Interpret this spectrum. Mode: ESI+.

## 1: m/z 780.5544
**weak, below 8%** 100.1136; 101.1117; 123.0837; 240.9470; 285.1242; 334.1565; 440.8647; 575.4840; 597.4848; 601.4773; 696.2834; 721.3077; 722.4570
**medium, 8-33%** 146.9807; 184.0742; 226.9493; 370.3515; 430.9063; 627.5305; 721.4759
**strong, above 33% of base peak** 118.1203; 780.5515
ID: Composition C44H79NO8P+; not identified further.

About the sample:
Source: Homo sapiens
Acquired on: 6545 Q-TOF LC/MS
Title: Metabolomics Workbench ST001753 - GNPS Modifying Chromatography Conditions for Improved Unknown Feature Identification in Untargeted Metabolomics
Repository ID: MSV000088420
